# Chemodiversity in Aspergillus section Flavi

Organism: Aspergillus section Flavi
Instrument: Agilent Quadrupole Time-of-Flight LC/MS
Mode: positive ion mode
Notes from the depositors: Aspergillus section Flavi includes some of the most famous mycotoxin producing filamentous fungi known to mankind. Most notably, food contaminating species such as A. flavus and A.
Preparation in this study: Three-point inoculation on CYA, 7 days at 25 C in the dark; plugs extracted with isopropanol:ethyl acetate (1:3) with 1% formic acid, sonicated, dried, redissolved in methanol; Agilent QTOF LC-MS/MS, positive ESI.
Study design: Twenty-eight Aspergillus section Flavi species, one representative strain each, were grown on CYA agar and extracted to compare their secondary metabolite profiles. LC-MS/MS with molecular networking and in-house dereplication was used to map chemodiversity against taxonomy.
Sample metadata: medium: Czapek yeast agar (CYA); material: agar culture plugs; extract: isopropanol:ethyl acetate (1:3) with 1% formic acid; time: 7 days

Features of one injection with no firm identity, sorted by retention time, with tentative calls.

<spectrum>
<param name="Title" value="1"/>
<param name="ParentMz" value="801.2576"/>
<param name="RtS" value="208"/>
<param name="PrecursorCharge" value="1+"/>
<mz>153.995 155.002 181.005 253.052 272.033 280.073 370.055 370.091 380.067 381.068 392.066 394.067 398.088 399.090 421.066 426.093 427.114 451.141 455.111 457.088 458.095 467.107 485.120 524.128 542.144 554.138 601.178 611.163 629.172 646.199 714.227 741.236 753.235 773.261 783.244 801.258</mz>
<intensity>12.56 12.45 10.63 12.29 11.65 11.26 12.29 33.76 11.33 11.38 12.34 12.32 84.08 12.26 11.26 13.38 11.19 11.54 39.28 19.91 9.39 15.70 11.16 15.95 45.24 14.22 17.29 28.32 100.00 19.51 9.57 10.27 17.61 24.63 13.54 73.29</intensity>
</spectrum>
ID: Losses from the precursor: CO to 773.261, C2H4O2 to 741.236.

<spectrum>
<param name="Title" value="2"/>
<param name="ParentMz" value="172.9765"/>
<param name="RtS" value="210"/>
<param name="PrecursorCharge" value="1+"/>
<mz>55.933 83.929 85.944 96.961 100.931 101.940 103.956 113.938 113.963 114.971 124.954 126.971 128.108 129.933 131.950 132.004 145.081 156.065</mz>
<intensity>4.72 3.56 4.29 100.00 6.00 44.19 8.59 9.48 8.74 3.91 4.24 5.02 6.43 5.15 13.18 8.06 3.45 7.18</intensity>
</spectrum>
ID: Likely inorganic or metal-containing ion.

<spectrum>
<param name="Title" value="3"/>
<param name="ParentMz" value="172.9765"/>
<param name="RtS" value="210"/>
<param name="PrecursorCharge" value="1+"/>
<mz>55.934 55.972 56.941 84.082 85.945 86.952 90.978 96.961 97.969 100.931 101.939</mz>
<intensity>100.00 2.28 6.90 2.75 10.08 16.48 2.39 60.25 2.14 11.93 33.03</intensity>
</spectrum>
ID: Likely inorganic or metal-containing ion.

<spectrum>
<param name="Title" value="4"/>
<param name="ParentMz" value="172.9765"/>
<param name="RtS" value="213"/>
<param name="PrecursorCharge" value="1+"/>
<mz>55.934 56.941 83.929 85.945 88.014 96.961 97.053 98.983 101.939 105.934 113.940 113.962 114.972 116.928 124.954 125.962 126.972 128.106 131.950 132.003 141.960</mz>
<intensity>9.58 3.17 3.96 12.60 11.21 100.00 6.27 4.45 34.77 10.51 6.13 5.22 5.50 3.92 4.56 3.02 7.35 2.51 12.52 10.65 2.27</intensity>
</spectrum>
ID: Likely inorganic or metal-containing ion.

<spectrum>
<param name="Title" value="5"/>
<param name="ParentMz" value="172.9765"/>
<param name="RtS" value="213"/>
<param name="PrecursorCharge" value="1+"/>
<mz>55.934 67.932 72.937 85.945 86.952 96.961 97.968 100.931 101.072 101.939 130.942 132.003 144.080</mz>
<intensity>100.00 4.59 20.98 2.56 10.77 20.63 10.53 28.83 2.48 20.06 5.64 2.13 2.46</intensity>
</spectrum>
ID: Likely inorganic or metal-containing ion.

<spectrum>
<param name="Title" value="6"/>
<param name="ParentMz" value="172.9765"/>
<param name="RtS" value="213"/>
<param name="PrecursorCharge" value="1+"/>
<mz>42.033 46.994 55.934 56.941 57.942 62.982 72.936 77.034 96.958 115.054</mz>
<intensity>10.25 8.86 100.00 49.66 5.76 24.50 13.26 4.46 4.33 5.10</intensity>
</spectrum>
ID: Likely inorganic or metal-containing ion.

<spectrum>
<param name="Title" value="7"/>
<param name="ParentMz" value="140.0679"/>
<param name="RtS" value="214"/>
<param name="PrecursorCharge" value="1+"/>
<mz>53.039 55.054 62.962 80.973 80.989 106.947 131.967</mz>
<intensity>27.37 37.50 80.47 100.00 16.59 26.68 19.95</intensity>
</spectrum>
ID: Best ion formula, uncertain: C5H11NNaO2+. A better scan would help confirm this. Some main peaks are unassigned, so the spectrum may be mixed.

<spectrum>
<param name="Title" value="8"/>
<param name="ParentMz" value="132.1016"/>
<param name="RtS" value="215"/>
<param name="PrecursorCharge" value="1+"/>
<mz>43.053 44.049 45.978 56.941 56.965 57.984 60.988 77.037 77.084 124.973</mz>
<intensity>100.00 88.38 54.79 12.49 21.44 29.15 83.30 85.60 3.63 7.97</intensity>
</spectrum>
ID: Ion formula C6H14NO2+; adduct and structure open. May be an in-source fragment. Some main peaks are unassigned, so the spectrum may be mixed.

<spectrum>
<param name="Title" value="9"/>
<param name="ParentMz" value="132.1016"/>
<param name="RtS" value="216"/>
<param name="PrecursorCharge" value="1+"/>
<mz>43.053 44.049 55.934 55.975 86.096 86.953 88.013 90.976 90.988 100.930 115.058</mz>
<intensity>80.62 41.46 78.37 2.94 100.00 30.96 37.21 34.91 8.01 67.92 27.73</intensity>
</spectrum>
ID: Losses from the precursor: CH2O2 to 86.096. Main product ions: 86.096 C5H12N+, 43.053 C3H7+. Likely formula C6H13NO2 ([M+H]+, ion C6H14NO2+). Some main peaks are unassigned, so the spectrum may be mixed.

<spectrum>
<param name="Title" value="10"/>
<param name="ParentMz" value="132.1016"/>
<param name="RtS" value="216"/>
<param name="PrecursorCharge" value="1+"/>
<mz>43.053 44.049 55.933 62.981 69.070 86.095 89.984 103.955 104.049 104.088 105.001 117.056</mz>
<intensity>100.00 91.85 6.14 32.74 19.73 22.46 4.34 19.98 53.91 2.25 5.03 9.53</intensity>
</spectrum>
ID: Ion formula C6H14NO2+; adduct and structure open. A better scan would help confirm this.

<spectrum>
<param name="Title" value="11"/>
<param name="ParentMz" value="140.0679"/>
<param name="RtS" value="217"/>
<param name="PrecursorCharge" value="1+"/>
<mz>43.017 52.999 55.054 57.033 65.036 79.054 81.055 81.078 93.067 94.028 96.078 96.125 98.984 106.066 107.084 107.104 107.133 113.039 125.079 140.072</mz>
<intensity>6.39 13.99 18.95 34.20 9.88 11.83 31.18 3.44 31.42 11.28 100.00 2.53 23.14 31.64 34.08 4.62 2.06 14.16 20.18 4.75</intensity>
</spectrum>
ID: Losses from the precursor: CO2 to 96.078. Likely formula C5H11NO2 ([M+Na]+, ion C5H11NNaO2+). A better scan would help confirm this.

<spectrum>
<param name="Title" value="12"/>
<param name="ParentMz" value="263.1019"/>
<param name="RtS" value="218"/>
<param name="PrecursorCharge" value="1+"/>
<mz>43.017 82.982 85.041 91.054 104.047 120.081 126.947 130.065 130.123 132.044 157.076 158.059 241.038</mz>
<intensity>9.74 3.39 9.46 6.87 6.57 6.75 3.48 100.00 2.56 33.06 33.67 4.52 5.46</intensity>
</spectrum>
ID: Likely formula C13H14N2O4 ([M+H]+, ion C13H15N2O4+). Likely class: Indoles and derivatives. A better scan would help confirm this.
Possible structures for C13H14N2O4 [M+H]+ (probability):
CC(=O)N1C(C(=O)O)CC2(O)c3ccccc3NC12 (0.36)
2-acetamido-3-(2-oxo-1,3-dihydroindol-3-yl)propanoic acid, CC(=O)NC(CC1C(=O)Nc2ccccc21)C(=O)O (0.15)
none of these (0.49)

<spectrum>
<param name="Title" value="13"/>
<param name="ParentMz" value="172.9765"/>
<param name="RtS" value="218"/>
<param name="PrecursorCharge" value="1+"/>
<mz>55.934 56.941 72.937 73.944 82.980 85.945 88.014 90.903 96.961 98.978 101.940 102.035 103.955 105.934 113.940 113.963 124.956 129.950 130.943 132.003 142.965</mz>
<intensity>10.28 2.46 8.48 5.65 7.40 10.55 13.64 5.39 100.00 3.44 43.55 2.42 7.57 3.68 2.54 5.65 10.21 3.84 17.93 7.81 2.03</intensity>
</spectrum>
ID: Likely inorganic or metal-containing ion.

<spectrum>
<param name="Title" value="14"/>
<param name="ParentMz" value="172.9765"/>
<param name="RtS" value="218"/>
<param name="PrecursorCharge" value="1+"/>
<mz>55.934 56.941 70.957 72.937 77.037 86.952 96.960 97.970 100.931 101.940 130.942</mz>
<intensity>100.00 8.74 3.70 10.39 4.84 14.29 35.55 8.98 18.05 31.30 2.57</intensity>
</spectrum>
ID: Likely inorganic or metal-containing ion.

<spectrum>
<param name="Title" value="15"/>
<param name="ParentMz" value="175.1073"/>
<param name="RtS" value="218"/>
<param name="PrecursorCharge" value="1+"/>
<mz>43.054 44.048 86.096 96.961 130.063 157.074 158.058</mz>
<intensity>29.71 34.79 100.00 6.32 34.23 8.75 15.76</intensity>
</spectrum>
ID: Likely formula C7H14N2O3 ([M+H]+, ion C7H15N2O3+). A better scan would help confirm this.
